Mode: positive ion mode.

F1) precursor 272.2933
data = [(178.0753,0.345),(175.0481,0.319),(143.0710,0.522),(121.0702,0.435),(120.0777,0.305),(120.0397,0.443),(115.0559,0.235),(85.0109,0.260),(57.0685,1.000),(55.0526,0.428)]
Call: Ion formula probably C17H38NO+. This scan alone may not settle the call. Some main peaks are unassigned, so the spectrum may be mixed. RT = 142 s

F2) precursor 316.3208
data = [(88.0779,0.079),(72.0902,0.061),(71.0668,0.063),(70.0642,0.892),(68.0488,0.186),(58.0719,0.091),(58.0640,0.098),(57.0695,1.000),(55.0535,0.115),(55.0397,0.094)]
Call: [M+H]+ of C19H41NO2; a weak lead is 2-[2-hydroxyethyl(pentadecyl)amino]ethanol, CCCCCCCCCCCCCCCN(CCO)CCO or something close to it. Class: Organonitrogen compounds. RT = 142 s.
Assigned peaks: 70.0642: C4H8N+; 68.0488: C4H6N+; 58.0640: C3H8N+; 57.0695: C4H9+; 55.0535: C4H7+
Candidates for C19H41NO2 [M+H]+, with the chance of each: 2-[2-hydroxyethyl(pentadecyl)amino]ethanol, CCCCCCCCCCCCCCCN(CCO)CCO (0.55); none of these (0.45)

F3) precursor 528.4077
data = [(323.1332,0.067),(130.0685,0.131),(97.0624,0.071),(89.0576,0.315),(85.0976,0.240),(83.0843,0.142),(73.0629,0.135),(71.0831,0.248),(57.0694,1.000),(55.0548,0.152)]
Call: [M+NH4]+ of C26H54O9; a weak lead is CCCCCCCCCCOCCOCCOCCOCCOCCOCCOCCOCCO or something close to it. This scan alone may not settle the call. RT = 142 s.
Assigned peaks: 83.0843: C6H11+; 57.0694: C4H9+; 55.0548: C4H7+
Candidates for C26H54O9 [M+NH4]+, with the chance of each: CCCCCCCCCCOCCOCCOCCOCCOCCOCCOCCOCCO (0.62); none of these (0.38)

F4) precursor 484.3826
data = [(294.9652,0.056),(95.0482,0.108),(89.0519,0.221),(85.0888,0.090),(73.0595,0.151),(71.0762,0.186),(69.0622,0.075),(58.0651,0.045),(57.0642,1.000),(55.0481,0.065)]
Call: The ion is C24H54NO8+. This scan alone may not settle the call. Some main peaks are unassigned, so the spectrum may be mixed. RT = 143 s

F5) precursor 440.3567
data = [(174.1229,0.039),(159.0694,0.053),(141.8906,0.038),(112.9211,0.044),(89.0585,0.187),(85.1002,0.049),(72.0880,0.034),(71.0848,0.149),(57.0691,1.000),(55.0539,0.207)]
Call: C22H50NO7+; most likely C22H46O7 as [M+NH4]+. No structure assigned. Class: Organooxygen compounds. RT = 144 s.
Assigned peaks: 89.0585: C4H9O2+; 85.1002: C6H13+; 71.0848: C5H11+; 57.0691: C4H9+; 55.0539: C4H7+
Candidates for C22H46O7 [M+NH4]+, with the chance of each: CCCCCCCCCCOCCOCCOCCOCCOCCOCCO (0.50); none of these (0.50)

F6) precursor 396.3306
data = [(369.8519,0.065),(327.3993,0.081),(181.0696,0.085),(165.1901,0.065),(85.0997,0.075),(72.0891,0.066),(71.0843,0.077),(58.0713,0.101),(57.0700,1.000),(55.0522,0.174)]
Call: C20H46NO6+; most likely C20H42O6 as [M+NH4]+. No structure assigned. Class: Organooxygen compounds. This scan alone may not settle the call. RT = 145 s.
Assigned peaks: 181.0696: C6H13O6+; 85.0997: C6H13+; 71.0843: C5H11+; 57.0700: C4H9+

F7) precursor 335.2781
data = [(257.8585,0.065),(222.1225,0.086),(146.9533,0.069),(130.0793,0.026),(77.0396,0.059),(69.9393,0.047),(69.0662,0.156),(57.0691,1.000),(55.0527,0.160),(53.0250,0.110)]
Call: C18H39O5+; most likely C18H38O5 as [M+H]+. No structure assigned. Class: Organooxygen compounds. This scan alone may not settle the call. RT = 145 s.
Assigned peaks: 77.0396: C6H5+; 57.0691: C4H9+; 55.0527: C4H7+
Candidates for C18H38O5 [M+H]+, with the chance of each: 2-[2-[2-(2-decoxyethoxy)ethoxy]ethoxy]ethanol, CCCCCCCCCCOCCOCCOCCOCCO (0.42); 2-[2-[2-[2-(3-methylnonoxy)ethoxy]ethoxy]ethoxy]ethanol, CCCCCCC(C)CCOCCOCCOCCOCCO (0.05); none of these (0.53)

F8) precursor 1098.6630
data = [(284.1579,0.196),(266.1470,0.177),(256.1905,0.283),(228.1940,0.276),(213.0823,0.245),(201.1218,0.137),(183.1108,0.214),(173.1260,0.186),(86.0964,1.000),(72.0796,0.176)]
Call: Fragments with one fitting formula: 86.0964 C5H12N+, 72.0796 C4H10N+. Formula: undetermined. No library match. RT = 150 s

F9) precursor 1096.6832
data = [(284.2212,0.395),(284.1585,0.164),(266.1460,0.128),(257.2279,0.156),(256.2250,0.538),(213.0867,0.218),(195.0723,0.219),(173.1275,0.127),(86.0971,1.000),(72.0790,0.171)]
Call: Fragments with one fitting formula: 86.0971 C5H12N+, 72.0790 C4H10N+. Formula: undetermined. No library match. RT = 157 s

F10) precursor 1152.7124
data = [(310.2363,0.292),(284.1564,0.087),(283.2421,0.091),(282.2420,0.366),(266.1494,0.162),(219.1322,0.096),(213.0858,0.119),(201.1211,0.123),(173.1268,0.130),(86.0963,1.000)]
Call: Fragments with one fitting formula: 86.0963 C5H12N+. Formula: undetermined. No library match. RT = 162 s

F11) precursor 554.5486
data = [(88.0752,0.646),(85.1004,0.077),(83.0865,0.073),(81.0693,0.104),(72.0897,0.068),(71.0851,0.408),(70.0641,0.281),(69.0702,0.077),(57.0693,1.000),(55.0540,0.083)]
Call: Ion formula probably C35H72NO3+. RT = 171 s.
Assigned peaks: 85.1004: C6H13+; 83.0865: C6H11+; 81.0693: C6H9+; 71.0851: C5H11+; 69.0702: C5H9+; 57.0693: C4H9+; 55.0540: C4H7+

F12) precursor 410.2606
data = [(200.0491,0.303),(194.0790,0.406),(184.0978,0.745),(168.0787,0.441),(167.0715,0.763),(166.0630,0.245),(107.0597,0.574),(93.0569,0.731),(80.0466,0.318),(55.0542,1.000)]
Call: Ion formula probably C25H36N3S+. RT = 172 s.
Assigned peaks: 168.0787: C12H10N+; 166.0630: C12H8N+; 107.0597: C6H7N2+; 55.0542: C4H7+

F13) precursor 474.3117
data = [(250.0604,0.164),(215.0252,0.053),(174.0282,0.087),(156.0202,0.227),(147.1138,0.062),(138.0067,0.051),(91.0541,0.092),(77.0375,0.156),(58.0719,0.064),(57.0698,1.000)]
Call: Ion formula probably C28H45NO3P+. Class: Benzene and substituted derivatives. RT = 178 s.
Assigned peaks: 250.0604: C12H13NO3P+; 91.0541: C7H7+; 77.0375: C6H5+; 57.0698: C4H9+
Candidates for C28H44NO3P [M+H]+, with the chance of each: CC(C)(C)c1ccc(OP(N)(=O)Oc2ccc(C(C)(C)C)cc2C(C)(C)C)c(C(C)(C)C)c1 (in silico) (0.15); none of these (0.85)

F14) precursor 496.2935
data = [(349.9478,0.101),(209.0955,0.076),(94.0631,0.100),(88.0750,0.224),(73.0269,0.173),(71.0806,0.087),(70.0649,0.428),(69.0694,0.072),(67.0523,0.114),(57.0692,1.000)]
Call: Ion formula probably C28H44NNaO3P+. This ion alone may not settle the call. RT = 180 s.
Assigned peaks: 94.0631: C4H9NNa+; 70.0649: C4H8N+; 69.0694: C5H9+; 57.0692: C4H9+

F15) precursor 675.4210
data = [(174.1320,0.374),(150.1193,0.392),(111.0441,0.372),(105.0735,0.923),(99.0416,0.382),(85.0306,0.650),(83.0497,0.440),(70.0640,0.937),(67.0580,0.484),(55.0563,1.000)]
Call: Fragments with one fitting formula: 70.0640 C4H8N+. Formula: undetermined. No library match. RT = 197 s

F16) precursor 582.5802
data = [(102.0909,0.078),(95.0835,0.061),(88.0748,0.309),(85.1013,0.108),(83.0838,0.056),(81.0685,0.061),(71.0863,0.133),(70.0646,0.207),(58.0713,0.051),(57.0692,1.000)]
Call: Formula candidates: C37H76NO3+, score 0.81. If right, neutral C37H75NO3, [M+H]+. Assuming C37H76NO3+: fragment formulas: 102.0909 C5H12NO+, 88.0748 C4H10NO+, 85.1013 C6H13+, 83.0838 C6H11+, 81.0685 C6H9+, 71.0863 C5H11+, 70.0646 C4H8N+, 57.0692 C4H9+. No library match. RT = 210 s

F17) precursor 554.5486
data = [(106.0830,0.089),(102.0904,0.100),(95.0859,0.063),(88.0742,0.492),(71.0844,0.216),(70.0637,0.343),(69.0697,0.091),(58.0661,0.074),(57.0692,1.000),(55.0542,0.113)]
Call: Ion formula probably C35H72NO3+. RT = 210 s.
Assigned peaks: 95.0859: C7H11+; 71.0844: C5H11+; 69.0697: C5H9+; 57.0692: C4H9+; 55.0542: C4H7+

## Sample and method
Sample origin: Antarctic bacteria
Acquired on: Agilent QTOF
Treatment: sodium nitroprusside (SNP)
Medium: YES
Project: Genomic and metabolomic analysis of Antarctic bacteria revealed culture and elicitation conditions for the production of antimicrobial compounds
